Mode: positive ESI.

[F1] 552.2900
116.0704 1.0
120.0809 4.4
121.0840 0.9
136.0756 1.1
159.0917 7.4 = C10H11N2+
166.0863 2.3 = C9H12NO2+
175.1190 0.9
187.0865 1.5
189.0753 0.9
211.1443 1.2
212.0918 1.1
213.1233 2.4 = C10H17N2O3+
229.1548 4.0 = C11H21N2O3+
256.0813 1.3
263.1389 1.4
326.1214 3.3 = C13H21NNaO7+
326.2076 1.4
334.1295 0.9
351.1339 2.3
369.1648 1.0
369.2251 1.2
393.1991 2.3 = C18H30N2NaO6+ (loss of C7H13NO3)
421.1943 0.9
438.2578 4.7 = C20H37N3NaO6+ (loss of C5H6O3)
439.2047 36.7 = C19H32N2NaO8+ (loss of C6H11NO)
440.2083 4.8
509.3068 2.2
552.2890 100.0 = C25H43N3NaO9+ precursor
Result: Likely formula C25H43N3O9 ([M+Na]+, ion C25H43N3NaO9+). Another ion of the same compound would help confirm this. RT 3.7 min.

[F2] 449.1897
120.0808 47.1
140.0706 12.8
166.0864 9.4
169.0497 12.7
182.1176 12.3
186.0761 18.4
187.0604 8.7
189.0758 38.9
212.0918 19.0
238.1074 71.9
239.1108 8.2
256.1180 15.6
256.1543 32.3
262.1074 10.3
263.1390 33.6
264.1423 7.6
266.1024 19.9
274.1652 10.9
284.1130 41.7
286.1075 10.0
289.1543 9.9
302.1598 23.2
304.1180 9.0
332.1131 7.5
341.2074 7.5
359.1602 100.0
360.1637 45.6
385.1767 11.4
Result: Fragments with one fitting formula: 169.0497 C8H9O4+, 140.0706 C7H10NO2+. RT 3.7 min.

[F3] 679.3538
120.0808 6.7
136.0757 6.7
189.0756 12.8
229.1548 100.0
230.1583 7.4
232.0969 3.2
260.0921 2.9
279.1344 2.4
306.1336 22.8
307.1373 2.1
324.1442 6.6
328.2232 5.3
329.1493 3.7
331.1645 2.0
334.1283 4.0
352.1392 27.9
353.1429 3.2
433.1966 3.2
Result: Fragments with one fitting formula: 136.0757 C8H10NO+. RT 3.8 min.

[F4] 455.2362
120.0804 0.7
132.1019 1.3
166.0860 1.5 = C9H12NO2+
182.1174 1.2
184.0969 1.8 = C9H14NO3+
210.0743 0.8
212.0917 15.6 = C10H14NO4+
228.1232 1.6 = C11H18NO4+
229.0681 1.7 = C8H14NaO6+
229.1547 2.0 = C11H21N2O3+
296.1128 1.1
296.1469 1.7 = C13H23NNaO5+ (loss of C7H13NO3)
297.1439 1.1
313.1548 1.0
324.1417 2.7 = C14H23NNaO6+ (loss of C6H13NO2)
325.1756 8.9 = C16H25N2O5+ (loss of C4H11NaO3)
341.2061 1.5
342.1522 34.3 = C14H25NNaO7+ (loss of C6H11NO)
343.1134 1.8
343.1552 2.5
357.1286 1.1
409.1602 0.8
455.2362 100.0 = C20H36N2NaO8+ precursor
Result: Likely formula C20H36N2O8 ([M+Na]+, ion C20H36N2NaO8+). Another ion of the same compound would help confirm this. RT 3.8 min.

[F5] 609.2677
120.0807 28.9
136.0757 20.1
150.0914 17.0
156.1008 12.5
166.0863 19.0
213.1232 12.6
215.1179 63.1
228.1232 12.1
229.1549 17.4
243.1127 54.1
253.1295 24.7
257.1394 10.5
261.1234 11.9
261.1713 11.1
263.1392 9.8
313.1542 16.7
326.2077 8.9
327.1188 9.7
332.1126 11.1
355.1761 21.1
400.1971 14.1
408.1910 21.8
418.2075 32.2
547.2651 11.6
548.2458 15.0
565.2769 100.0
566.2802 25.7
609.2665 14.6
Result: Precursor loses CO2 to 565.2769. Fragments with one fitting formula: 150.0914 C9H12NO+, 136.0757 C8H10NO+. Possible markers: 136.0757 (tyrosine immonium). RT 3.8 min.

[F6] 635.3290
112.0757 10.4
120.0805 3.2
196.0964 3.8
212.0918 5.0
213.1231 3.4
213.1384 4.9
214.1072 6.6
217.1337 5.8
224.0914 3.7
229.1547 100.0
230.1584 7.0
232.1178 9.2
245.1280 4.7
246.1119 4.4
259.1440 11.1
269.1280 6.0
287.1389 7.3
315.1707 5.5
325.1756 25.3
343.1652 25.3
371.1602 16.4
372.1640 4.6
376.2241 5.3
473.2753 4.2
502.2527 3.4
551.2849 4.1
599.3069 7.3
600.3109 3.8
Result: Fragments with one fitting formula: 112.0757 C6H10NO+. Tentative formulas, best first: C31H47N4O10+ (96% of fragment height). RT 3.8 min.

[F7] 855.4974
120.0807 2.0
169.1335 7.3 = C9H17N2O+
195.1128 3.5
197.1283 8.9 = C10H17N2O2+
263.1389 24.4 = C14H19N2O3+
280.1656 3.3
296.1967 11.1 = C15H26N3O3+
298.1760 15.4 = C14H24N3O4+
360.1917 100.0 = C19H26N3O4+
361.1953 12.1
369.2503 4.8
379.2342 6.1
382.1743 7.6
383.1780 2.1
395.2648 5.2
397.2447 33.2
398.2488 4.3
459.2597 4.1
468.3182 7.6
478.2524 2.3
478.3024 10.8
496.2079 4.7 = C26H30N3O7+
496.3129 15.1
497.2091 2.7
Result: [M+H]+ of C43H66N8O10; a weak lead is CC(C)C(NC(=O)C(NC(=O)C1CCCN1C(=O)C(N)C(C)O)C(C)C)C(=O)NC(C(=O)N1CCCC1C(=O)N1CCCC1C(=O)NC(Cc1ccccc1)C(=O)O)C(C)C or something close to it. Class: Polypeptides. RT 3.8 min.
Ranked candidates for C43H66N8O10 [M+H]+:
- CC(C)C(NC(=O)C(NC(=O)C1CCCN1C(=O)C(N)C(C)O)C(C)C)C(=O)NC(C(=O)N1CCCC1C(=O)N1CCCC1C(=O)NC(Cc1ccccc1)C(=O)O)C(C)C, p=62%
- something else, p=38%

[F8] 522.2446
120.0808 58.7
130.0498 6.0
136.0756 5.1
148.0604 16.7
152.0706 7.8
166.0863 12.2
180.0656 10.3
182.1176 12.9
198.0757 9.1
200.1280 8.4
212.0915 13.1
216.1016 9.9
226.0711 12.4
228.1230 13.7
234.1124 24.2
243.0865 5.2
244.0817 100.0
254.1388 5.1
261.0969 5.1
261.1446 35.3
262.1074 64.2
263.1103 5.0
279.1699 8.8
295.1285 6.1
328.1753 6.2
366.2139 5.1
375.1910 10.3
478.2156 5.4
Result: Tentative formulas, best first: C25H36N3O9+ (100% of fragment height). The first would be C25H35N3O9 as [M+H]+. Assuming C25H36N3O9+: peaks explained: 375.1910 C20H27N2O5+, 328.1753 C16H26NO6+, 295.1285 C14H19N2O5+, 279.1699 C15H23N2O3+, 262.1074 C14H16NO4+, 261.1446 C11H21N2O5+, 261.0969 C11H17O7+, 254.1388 C13H20NO4+, 244.0817 C10H14NO6+, 243.0865 C11H15O6+, 234.1124 C13H16NO3+, 228.1230 C11H18NO4+, 226.0711 C10H12NO5+, 216.1016 C13H14NO2+, 212.0915 C10H14NO4+, 200.1280 C10H18NO3+, 198.0757 C9H12NO4+, 182.1176 C10H16NO2+, 180.0656 C9H10NO3+, 166.0863 C9H12NO2+, 152.0706 C8H10NO2+, 148.0604 C5H10NO4+, 136.0756 C8H10NO+, 130.0498 C5H8NO3+. RT 3.8 min.

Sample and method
Sample origin: Chitinophaga sp. CF118
MS platform: Q Exactive
Strain: Chitinophaga sp. CF118
Extract: methanol-water (1:1)
Material: culture supernatant
Method: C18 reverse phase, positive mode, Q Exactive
Medium: R2A
Title: Populus trees 153 microbial isolates
